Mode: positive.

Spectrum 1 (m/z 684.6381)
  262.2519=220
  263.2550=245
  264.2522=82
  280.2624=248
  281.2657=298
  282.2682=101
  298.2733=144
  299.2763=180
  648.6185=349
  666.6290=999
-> Best ion formula, uncertain: C42H84NO5+. The selected precursor is its M+2 isotope peak. Retention time: 24.4 min.

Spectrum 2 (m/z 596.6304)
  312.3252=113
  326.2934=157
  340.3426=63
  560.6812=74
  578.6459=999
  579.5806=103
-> Reads as inorganic or metal-containing ion. This scan alone may not settle the call. (p = 0.78). Retention time: 24.6 min.

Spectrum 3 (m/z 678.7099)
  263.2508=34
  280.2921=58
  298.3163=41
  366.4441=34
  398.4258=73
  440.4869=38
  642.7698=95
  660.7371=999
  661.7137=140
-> Reads as inorganic or metal-containing ion. This scan alone may not settle the call. (p = 0.78). Retention time: 25.0 min.

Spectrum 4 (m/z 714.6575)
  252.2679=164 = C17H34N+
  264.2676=431 = C18H34N+
  265.2516=206 = C18H33O+
  282.2782=999 = C18H36NO+
  296.2933=87 = C19H38NO+
  300.2886=359 = C18H38NO2+
  340.2831=63 = C20H38NO3+
  660.6273=246 = C43H82NO3+ loss of 3 H2O
  678.6370=462 = C43H84NO4+ loss of 2 H2O
  696.6480=604 = C43H86NO5+ loss of H2O
-> A weak lead: Cer 43:0;O5, C43H87NO6, [M+H]+. (p = 0.59). Retention time: 24.7 min.

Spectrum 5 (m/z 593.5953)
  309.3253=275 = C20H41N2+
  310.3093=999 = C20H40NO+
  327.3356=447 = C20H43N2O+
-> [M+H]+ of C38H76N2O2; probably CCCCCCCCCCCCCCCCCC(=O)NCCNC(=O)CCCCCCCCCCCCCCCCC or a near isomer. (p = 0.75). Retention time: 24.4 min.
Ranked candidates for C38H76N2O2 [M+H]+: 0.75 CCCCCCCCCCCCCCCCCC(=O)NCCNC(=O)CCCCCCCCCCCCCCCCC; 0.25 none of these

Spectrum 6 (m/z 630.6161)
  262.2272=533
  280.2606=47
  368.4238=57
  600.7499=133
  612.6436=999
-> Best ion formula, uncertain: C42H80NO2+. This scan alone may not settle the call. Much of the strong signal is not assigned to this ion. Retention time: 25.3 min.

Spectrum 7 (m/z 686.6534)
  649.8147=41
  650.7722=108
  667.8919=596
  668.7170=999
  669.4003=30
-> Best ion formula, uncertain: C42H86NO5+. The selected precursor is its M+2 isotope peak. Retention time: 24.8 min.

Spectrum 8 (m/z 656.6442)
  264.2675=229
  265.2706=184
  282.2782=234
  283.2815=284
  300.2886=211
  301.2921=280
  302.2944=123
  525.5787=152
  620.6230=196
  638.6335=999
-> Candidate ion formulas, none certain: C41H87NO2P+, score 0.08. Losses from the precursor: H2O to 638.6335, 2 H2O to 620.6230. Retention time: 24.7 min.

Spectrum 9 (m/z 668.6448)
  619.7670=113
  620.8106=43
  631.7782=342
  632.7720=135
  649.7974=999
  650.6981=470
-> Best ion formula, uncertain: C42H84NO4+. The selected precursor is its M+2 isotope peak. Retention time: 24.8 min.

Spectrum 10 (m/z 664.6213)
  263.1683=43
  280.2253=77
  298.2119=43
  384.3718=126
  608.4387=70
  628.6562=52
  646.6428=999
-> Ion formula C42H82NO4+; adduct and structure open. This scan alone may not settle the call. Much of the strong signal is not assigned to this ion. Retention time: 24.9 min.

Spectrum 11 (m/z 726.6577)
  95.0849=142 = C7H11+
  109.1007=127 = C8H13+
  245.2257=174 = C18H29+
  262.2522=926 = C18H32N+
  263.2362=233 = C18H31O+
  280.2625=956 = C18H34NO+
  298.2732=488 = C18H36NO2+
  672.6273=334 = C44H82NO3+ loss of 3 H2O
  690.6378=677 = C44H84NO4+ loss of 2 H2O
  708.6486=999 = C44H86NO5+ loss of H2O
-> A weak lead: Cer 44:1;O5, C44H87NO6, [M+H]+. (p = 0.69). Retention time: 24.6 min.

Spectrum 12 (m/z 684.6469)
  252.2680=106 = C17H34N+
  264.2677=414 = C18H34N+
  265.2519=182 = C18H33O+
  282.2783=999 = C18H36NO+
  300.2887=461 = C18H38NO2+
  318.2993=61 = C18H40NO3+
  384.3826=79 = C24H50NO2+
  648.6270=323 = C42H82NO3+ loss of 2 H2O
  666.6373=780 = C42H84NO4+ loss of H2O
  667.6422=87
-> A weak lead: Cer 42:0;O4, C42H85NO5, [M+H]+. (p = 0.53). Retention time: 24.7 min.

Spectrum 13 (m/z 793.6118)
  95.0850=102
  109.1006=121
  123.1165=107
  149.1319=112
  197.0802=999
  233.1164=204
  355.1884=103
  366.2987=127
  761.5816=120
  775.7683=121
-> Fragments with one fitting formula: 149.1319 C11H17+, 123.1165 C9H15+, 109.1006 C8H13+, 95.0850 C7H11+. Retention time: 25.0 min.

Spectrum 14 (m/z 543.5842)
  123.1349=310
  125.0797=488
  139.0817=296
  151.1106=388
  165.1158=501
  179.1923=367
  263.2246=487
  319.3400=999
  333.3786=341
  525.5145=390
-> Best ion formula, uncertain: C39H75+. This scan alone may not settle the call. Much of the strong signal is not assigned to this ion. Retention time: 25.2 min.

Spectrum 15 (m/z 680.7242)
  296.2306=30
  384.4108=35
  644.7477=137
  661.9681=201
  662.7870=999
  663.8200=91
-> Reads as inorganic or metal-containing ion. (p = 0.80). Retention time: 25.0 min.

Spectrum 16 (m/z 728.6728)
  264.2676=369 = C18H34N+
  282.2781=825 = C18H36NO+
  292.2990=431 = C20H38N+
  293.2829=213 = C20H37O+
  300.2885=290 = C18H38NO2+
  310.3094=999 = C20H40NO+
  328.3198=353 = C20H42NO2+
  674.6422=429 = C44H84NO3+ loss of 3 H2O
  692.6531=763 = C44H86NO4+ loss of 2 H2O
  710.6634=939 = C44H88NO5+ loss of H2O
-> A weak lead: Cer 44:0;O5, C44H89NO6, [M+H]+. (p = 0.56). Retention time: 24.9 min.

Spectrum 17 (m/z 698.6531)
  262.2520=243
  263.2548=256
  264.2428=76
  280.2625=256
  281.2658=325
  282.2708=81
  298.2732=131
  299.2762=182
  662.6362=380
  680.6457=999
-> Best ion formula, uncertain: C43H86NO5+. The selected precursor is its M+2 isotope peak. Retention time: 24.8 min.

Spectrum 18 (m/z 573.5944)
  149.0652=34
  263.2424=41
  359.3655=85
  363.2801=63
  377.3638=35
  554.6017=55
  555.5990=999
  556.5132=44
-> Best ion formula, uncertain: C40H77O+. This scan alone may not settle the call. Much of the strong signal is not assigned to this ion. Retention time: 25.0 min.

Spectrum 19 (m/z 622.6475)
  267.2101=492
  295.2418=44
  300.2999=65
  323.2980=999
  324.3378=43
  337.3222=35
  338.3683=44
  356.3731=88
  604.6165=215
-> Best ion formula, uncertain: C41H84NO2+. This scan alone may not settle the call. Retention time: 24.7 min.

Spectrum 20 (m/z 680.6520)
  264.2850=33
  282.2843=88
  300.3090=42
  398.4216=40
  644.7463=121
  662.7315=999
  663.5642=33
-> Ion formula C43H86NO4+; adduct and structure open. This scan alone may not settle the call. Much of the strong signal is not assigned to this ion. Retention time: 25.2 min.

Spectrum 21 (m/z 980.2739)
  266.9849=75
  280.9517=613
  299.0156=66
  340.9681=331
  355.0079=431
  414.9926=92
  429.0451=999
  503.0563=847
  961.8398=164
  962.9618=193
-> Reads as siloxane background ion. This scan alone may not settle the call. (p = 0.93). Retention time: 24.9 min.

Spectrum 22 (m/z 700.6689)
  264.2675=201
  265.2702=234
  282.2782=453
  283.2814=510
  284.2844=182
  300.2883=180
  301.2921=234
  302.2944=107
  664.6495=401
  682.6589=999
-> Best ion formula, uncertain: C43H88NO5+. The selected precursor is its M+2 isotope peak. Retention time: 25.2 min.

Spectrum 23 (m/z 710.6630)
  252.2678=101 = C17H34N+
  264.2676=417 = C18H34N+
  265.2516=168 = C18H33O+
  282.2782=999 = C18H36NO+
  300.2886=461 = C18H38NO2+
  318.2989=55 = C18H40NO3+
  452.4084=62 = C28H54NO3+
  656.6319=60 = C44H82NO2+ loss of 3 H2O
  674.6421=351 = C44H84NO3+ loss of 2 H2O
  692.6531=809 = C44H86NO4+ loss of H2O
-> A weak lead: Cer 44:1;O4, C44H87NO5, [M+H]+. (p = 0.58). Retention time: 24.7 min.

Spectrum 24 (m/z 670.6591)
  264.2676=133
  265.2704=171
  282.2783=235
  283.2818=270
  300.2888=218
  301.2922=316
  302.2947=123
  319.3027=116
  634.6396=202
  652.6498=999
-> Best ion formula, uncertain: C42H86NO4+. The selected precursor is its M+2 isotope peak. Retention time: 25.3 min.

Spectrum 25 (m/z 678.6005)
  95.0485=430 = C6H7O+
  167.1423=395 = C11H19O+
  181.1579=147 = C12H21O+
  259.2045=376 = C18H27O+
  276.2310=999 = C18H30NO+
  277.2149=392 = C18H29O2+
  282.2769=160 = C18H36NO+
  294.2418=480 = C18H32NO2+
  642.5780=184 = C42H76NO3+ loss of 2 H2O
  660.5868=336
-> C42H80NO5+; most likely C42H79NO5 as [M+H]+. No structure assigned. (p = 0.77). Retention time: 24.4 min.

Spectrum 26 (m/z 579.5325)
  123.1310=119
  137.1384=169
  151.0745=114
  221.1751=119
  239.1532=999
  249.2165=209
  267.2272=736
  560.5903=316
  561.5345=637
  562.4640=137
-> Best ion formula, uncertain: C37H71O4+. Retention time: 24.5 min.

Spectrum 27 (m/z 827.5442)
  503.2427=507 = C32H31N4O2+
  521.2533=270 = C32H33N4O3+
  548.2411=38
  549.2477=999 = C33H33N4O4+
  799.5497=71 = C52H71N4O3+ loss of CO
-> Best ion formula, uncertain: C53H71N4O4+. (p = 0.66). Retention time: 25.2 min.
Ranked candidates for C53H70N4O4 [M+H]+: 0.08 C=Cc1c(C)c2cc3nc(c4c5[nH]c(cc6nc(cc1[nH]2)C(C)=C6CC)c(C)c5C(=O)C4=O)C(CCC(=O)OCC=C(C)CCCC(C)CCCC(C)CCCC(C)C)C3C (in silico); 0.07 C=Cc1c(C)c2cc3nc(c4c5[nH]c(cc6nc(cc1[nH]2)C(C=O)=C6CC)c(C)c5C(=O)C4)C(CCC(=O)OCC=C(C)CCCC(C)CCCC(C)CCCC(C)C)C3C (in silico); 0.85 none of these

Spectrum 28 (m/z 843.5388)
  503.2428=673 = C32H31N4O2+
  521.2534=157 = C32H33N4O3+
  565.2429=999 = C33H33N4O5+
-> Best ion formula, uncertain: C53H71N4O5+. (p = 0.54). Retention time: 25.2 min.

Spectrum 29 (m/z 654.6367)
  264.2680=654 = C18H34N+
  265.2539=260
  282.2786=999 = C18H36NO+
  283.2820=259
  300.2890=980 = C18H38NO2+
  318.2995=341 = C18H40NO3+
  354.3725=291 = C23H48NO+
  524.5757=690 = C35H74NO+
  636.6277=837 = C41H82NO3+ loss of H2O
  637.6309=686
-> Probably Cer 41:0;O3, C41H83NO4, as [M+H]+. (p = 0.74). Retention time: 24.7 min.

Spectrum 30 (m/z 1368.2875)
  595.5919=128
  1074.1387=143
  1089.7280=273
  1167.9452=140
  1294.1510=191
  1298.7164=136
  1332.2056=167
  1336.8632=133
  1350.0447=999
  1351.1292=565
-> Best ion formula, uncertain: C84H171N2O10+. This ion alone may not settle the call. Much of the strong signal is not assigned to this ion. Retention time: 24.8 min.

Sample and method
Source given for the study: soil microbial community
Acquired on: LTQ Orbitrap Velos Pro
Study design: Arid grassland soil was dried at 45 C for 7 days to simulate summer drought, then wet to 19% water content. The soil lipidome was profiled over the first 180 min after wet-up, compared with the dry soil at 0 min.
Material: arid grassland soil
Time: 90 min after wet-up
Treatment: rewetting with water to 19% gravimetric water
Method: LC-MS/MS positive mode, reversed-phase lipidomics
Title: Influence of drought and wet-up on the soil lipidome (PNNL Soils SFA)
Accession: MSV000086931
